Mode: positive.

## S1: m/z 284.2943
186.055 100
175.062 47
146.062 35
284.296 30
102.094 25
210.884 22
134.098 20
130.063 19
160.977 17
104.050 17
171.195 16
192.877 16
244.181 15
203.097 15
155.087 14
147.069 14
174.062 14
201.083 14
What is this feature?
Tentative composition C18H38NO+. Some main peaks are unassigned, so the spectrum may be mixed. Retention time: 9.2 min.

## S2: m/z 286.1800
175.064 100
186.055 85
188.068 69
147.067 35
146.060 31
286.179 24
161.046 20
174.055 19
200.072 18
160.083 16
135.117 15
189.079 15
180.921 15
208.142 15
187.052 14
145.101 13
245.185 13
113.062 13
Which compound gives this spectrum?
Ion C18H24NO2+, likely [M+H]+ of C18H23NO2; structure open. Retention time: 8.8 min.
Structure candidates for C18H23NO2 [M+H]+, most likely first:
  1-hydroxy-2-(non-1-en-1-yl)quinolin-4-one, CCCCCCCC=Cc1cc(=O)c2ccccc2n1O, p=0.21
  other, p=0.79
Annotated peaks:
  286.179 = C18H24NO2+ (precursor)
  200.072 = C12H10NO2+
  186.055 = C11H8NO2+
  174.055 = C10H8NO2+
  146.060 = C9H8NO+
  145.101 = C11H13+
  135.117 = C10H15+

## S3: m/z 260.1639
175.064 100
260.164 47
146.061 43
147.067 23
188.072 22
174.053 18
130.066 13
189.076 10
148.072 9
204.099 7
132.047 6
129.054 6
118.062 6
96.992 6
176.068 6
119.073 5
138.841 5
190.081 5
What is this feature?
Tentatively 2-heptyl-3-hydroxy-4(1H)-Quinolone, CCCCCCCc1nc2ccccc2c(O)c1O or a related isomer (C16H21NO2, [M+H]+). Likely class: Quinolines and derivatives. Retention time: 8.0 min.
Structure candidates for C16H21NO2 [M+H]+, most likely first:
  2-heptyl-3-hydroxy-4(1H)-Quinolone, CCCCCCCc1nc2ccccc2c(O)c1O, p=0.38
  other, p=0.62
Annotated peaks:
  260.164 = C16H22NO2+ (precursor)
  188.072 = C11H10NO2+
  146.061 = C9H8NO+
  130.066 = C9H8N+

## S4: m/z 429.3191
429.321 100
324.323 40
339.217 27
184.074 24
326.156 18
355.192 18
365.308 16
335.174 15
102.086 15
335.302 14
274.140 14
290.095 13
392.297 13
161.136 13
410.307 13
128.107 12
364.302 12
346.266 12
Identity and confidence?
Not annotated. Retention time: 7.6 min.

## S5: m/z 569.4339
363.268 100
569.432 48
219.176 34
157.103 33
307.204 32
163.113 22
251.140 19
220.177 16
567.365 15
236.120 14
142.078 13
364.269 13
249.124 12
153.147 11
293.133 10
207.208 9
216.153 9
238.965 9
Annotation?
Tentatively Irganox 1076, CCCCCCCCCCCCCCCCCCOC(=O)CCc1cc(C(C)(C)C)c(O)c(C(C)(C)C)c1 or a related isomer (C35H62O3, [M+K]+). Retention time: 9.5 min.
Structure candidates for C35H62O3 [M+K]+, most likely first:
  Irganox 1076, CCCCCCCCCCCCCCCCCCOC(=O)CCc1cc(C(C)(C)C)c(O)c(C(C)(C)C)c1, p=0.22
  other, p=0.78
Annotated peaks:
  569.432 = C35H62KO3+ (precursor)
  363.268 = C21H40KO2+
  251.140 = C13H24KO2+
  249.124 = C13H22KO2+
  219.176 = C15H23O+
  163.113 = C11H15O+

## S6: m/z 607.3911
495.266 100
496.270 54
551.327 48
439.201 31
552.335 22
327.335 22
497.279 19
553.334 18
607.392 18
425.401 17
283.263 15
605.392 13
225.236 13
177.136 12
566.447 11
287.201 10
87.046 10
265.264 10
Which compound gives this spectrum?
Losses from the precursor: C4H8 to 551.327. Retention time: 10.2 min.

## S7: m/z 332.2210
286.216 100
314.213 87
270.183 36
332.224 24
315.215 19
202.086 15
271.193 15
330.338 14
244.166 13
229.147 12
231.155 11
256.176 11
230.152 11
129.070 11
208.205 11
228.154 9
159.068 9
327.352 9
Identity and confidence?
Tentative composition C20H30NO3+. Retention time: 7.1 min.
Annotated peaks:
  332.224 = C20H30NO3+ (precursor)
  314.213 = C20H28NO2+
  286.216 = C19H28NO+
  230.152 = C15H20NO+
  208.205 = C14H26N+
  202.086 = C12H12NO2+
  129.070 = C10H9+

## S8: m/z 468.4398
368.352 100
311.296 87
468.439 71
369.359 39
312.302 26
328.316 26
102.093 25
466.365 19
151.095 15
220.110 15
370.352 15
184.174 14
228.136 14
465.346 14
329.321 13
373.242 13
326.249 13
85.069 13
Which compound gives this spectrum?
Tentative composition C29H58NO3+. Retention time: 8.5 min.

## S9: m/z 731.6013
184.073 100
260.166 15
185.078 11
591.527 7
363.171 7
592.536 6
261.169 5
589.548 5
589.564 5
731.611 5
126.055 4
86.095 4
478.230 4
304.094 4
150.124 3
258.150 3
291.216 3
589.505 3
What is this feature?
Tentative composition C41H84N2O6P+. Retention time: 8.3 min.
Annotated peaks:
  731.611 = C41H84N2O6P+ (precursor)
  260.166 = C16H22NO2+
  184.073 = C5H15NO4P+
  126.055 = C6H8NO2+

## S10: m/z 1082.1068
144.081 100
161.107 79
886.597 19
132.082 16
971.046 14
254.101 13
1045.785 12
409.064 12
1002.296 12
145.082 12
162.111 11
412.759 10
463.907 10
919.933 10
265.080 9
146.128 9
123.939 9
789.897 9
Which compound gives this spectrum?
Low-mass fragments fit 146.128 C6H16N3O+, 144.081 C10H10N+, 132.082 C9H10N+. Retention time: 2.7 min.

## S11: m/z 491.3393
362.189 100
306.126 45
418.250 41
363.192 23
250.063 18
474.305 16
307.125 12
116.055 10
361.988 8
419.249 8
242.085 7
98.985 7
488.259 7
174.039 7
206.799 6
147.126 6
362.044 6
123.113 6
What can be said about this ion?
Tentative composition C28H48N2O3P+. This ion alone may not settle the call. Retention time: 9.0 min.
Annotated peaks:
  419.249 = C23H36N2O3P+
  418.250 = C24H37NO3P+
  362.189 = C20H29NO3P+
  306.126 = C16H21NO3P+

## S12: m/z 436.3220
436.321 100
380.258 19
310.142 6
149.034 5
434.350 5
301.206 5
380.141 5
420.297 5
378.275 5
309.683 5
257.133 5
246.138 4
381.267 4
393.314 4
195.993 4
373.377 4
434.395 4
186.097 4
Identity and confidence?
Losses from the precursor: HNCO to 393.314, C4H8 to 380.258. Retention time: 10.2 min.

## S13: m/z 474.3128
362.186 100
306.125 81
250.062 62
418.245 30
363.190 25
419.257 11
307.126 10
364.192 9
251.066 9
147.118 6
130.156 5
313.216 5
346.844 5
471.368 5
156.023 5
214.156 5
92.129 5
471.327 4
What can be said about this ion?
Tentative composition C28H45NO3P+. Likely class: Benzene and substituted derivatives. Retention time: 9.0 min.
Structure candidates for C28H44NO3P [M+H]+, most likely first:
  CC(C)(C)c1ccc(OP(N)(=O)Oc2ccc(C(C)(C)C)cc2C(C)(C)C)c(C(C)(C)C)c1 (in silico), p=0.18
  other, p=0.82
Annotated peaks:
  362.186 = C20H29NO3P+
  306.125 = C16H21NO3P+
  250.062 = C12H13NO3P+
  147.118 = C11H15+

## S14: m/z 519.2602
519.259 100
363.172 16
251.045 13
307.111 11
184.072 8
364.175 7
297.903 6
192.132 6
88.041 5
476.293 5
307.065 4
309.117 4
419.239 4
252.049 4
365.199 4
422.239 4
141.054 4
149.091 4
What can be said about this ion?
Low-mass fragments fit 149.091 C5H13N2O3+, 88.041 C3H6NO2+. Retention time: 8.2 min.

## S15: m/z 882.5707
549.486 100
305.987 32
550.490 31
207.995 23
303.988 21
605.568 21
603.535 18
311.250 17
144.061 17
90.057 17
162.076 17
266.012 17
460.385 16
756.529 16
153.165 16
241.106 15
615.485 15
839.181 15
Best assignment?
Low-mass fragments fit 153.165 C11H21+. Retention time: 9.7 min.

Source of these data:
Study organism: Homo sapiens
Acquired on: maXis
Preparation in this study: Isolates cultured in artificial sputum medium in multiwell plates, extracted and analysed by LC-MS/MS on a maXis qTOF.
Medium: artificial sputum medium
Material: culture
Title: CF Strains ASM Media
